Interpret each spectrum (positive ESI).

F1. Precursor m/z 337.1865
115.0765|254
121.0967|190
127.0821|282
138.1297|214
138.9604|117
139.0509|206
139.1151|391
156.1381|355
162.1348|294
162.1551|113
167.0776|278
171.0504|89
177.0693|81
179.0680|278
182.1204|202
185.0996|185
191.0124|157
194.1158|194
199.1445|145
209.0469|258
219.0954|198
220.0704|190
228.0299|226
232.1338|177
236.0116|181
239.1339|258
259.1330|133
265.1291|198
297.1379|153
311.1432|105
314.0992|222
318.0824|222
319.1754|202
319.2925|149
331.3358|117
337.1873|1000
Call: Mass differences fit H2O to 319.1754. By mass alone: 115.0765 C6H11O2+. RT 2.9 min.

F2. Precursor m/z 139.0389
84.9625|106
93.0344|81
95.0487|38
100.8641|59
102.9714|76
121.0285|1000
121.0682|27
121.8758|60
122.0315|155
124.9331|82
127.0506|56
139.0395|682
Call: Tentatively Salicylic acid, O=C(O)c1ccccc1O (C7H6O3, [M+H]+). This scan alone may not settle the call. Confidence 0.64. RT 3.1 min.
Peaks: m/z 139.0395 C7H7O3+ (precursor); m/z 121.0285 C7H5O2+ loss of H2O; m/z 93.0344 C6H5O+ loss of CH2O2
Candidates for C7H6O3 [M+H]+, with the chance of each: Salicylic acid, O=C(O)c1ccccc1O 0.64; 4-oxocyclohexa-2,5-diene-1-carboxylic acid, O=C1C=CC(C(=O)O)C=C1 0.06; other 0.30

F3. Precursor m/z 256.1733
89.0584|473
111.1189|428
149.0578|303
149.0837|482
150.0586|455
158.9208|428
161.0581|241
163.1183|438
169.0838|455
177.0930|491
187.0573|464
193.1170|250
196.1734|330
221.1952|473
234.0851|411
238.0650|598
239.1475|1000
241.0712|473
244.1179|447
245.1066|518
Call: Mass differences fit NH3 to 239.1475. RT 3.6 min.

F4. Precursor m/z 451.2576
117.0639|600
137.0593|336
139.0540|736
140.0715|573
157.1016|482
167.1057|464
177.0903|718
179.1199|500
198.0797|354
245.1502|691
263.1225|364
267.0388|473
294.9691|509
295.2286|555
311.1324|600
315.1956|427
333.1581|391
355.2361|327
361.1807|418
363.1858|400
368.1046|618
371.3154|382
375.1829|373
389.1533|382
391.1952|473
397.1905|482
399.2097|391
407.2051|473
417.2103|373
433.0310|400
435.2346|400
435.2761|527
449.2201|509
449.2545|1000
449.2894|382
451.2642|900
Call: By mass alone: 157.1016 C12H13+, 140.0715 C7H10NO2+. RT 3.7 min.

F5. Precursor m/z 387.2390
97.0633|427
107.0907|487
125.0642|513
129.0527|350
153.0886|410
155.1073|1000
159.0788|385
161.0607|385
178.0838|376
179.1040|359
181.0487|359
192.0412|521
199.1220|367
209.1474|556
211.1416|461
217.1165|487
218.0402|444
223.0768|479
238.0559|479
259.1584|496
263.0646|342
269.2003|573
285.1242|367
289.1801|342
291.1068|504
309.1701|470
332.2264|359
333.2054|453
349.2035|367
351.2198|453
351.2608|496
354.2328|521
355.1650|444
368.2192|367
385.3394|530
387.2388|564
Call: The ion is C20H35O7+. This ion alone may not settle the call. Much of the strong signal is not assigned to this ion. RT 4.3 min.

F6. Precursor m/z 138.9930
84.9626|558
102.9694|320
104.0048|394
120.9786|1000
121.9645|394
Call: Probably not a sample metabolite as such: calcium adduct ion, CaCH7O5+. Confidence 0.86. RT 4.6 min.

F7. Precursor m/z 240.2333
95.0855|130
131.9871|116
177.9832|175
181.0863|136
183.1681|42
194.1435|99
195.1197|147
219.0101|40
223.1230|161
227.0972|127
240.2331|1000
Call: The ion is C15H30NO+. May be an in-source fragment. RT 4.7 min.

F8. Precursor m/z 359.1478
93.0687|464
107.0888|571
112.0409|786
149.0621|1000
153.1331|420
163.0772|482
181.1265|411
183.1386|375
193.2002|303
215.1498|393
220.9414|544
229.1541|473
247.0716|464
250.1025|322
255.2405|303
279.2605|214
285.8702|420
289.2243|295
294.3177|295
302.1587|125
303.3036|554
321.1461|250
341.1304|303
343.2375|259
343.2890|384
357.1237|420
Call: Tentative composition C20H23O6+. This scan alone may not settle the call. Much of the strong signal is not assigned to this ion. RT 5.7 min.

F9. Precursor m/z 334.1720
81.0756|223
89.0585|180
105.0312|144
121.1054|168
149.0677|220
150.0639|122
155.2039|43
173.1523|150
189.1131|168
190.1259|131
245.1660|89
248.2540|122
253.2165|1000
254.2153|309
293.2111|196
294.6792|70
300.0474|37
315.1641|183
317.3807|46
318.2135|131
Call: Mass differences fit SO3 to 254.2153. By mass alone: 89.0585 C4H9O2+. RT 6.0 min.

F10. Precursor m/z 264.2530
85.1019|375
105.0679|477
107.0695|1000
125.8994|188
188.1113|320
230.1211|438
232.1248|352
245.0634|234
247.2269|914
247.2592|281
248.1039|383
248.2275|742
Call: Mass differences fit NH3 to 247.2269. By mass alone: 107.0695 C4H11O3+. RT 6.1 min.

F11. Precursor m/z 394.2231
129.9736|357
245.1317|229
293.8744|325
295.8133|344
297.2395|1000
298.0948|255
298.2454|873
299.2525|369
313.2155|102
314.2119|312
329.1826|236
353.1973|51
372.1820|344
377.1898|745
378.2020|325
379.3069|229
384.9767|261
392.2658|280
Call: The ion is C16H37NNaO6S+. This ion alone may not settle the call. RT 6.2 min.

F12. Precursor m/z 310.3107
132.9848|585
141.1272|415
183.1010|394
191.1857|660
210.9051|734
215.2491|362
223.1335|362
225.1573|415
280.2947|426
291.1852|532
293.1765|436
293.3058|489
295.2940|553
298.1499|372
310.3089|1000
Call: Tentative composition C20H40NO+. This ion alone may not settle the call. Much of the strong signal is not assigned to this ion. RT 6.3 min.

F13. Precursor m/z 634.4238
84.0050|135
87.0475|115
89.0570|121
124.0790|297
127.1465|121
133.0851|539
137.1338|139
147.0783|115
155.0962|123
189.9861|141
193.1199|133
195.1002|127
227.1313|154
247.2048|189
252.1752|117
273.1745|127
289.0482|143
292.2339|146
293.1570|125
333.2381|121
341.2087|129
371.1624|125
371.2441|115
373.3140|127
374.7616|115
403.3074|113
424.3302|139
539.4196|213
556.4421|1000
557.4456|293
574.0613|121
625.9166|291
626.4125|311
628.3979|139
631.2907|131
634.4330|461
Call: By mass alone: 137.1338 C10H17+, 127.1465 C9H19+. RT 6.5 min.

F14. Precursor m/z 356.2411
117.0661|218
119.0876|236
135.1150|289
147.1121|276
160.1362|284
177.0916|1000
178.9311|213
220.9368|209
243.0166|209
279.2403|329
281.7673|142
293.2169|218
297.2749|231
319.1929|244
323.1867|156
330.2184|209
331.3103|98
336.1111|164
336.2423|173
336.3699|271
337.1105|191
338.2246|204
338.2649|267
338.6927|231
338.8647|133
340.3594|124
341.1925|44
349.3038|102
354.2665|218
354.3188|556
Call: Tentative composition C19H34NO5+. This scan alone may not settle the call. Much of the strong signal is not assigned to this ion. RT 6.6 min.

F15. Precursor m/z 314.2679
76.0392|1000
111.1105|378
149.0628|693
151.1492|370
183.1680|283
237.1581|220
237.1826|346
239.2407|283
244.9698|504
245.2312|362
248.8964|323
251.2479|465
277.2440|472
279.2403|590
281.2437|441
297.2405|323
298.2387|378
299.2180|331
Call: Mass differences fit NH3 to 297.2405. By mass alone: 151.1492 C11H19+, 76.0392 C2H6NO2+. RT 7.0 min.

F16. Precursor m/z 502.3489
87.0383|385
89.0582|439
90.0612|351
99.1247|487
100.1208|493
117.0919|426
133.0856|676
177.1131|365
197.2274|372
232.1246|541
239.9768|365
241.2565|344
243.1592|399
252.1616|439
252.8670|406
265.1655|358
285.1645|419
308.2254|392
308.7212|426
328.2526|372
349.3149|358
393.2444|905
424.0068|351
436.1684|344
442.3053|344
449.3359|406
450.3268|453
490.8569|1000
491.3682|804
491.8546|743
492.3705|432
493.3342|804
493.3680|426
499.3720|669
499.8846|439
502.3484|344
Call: Tentative composition C24H53ClNO7+. This spectrum alone may not be enough to confirm it. Much of the strong signal is not assigned to this ion. RT 7.4 min.

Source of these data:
Source: Homo sapiens
Instrument: maXis
Method: C18 positive ESI, maXis Q-TOF
Treatment: common beauty products applied
Time: week 6.5
Material: skin swab, Foot
Clinical group: healthy
Data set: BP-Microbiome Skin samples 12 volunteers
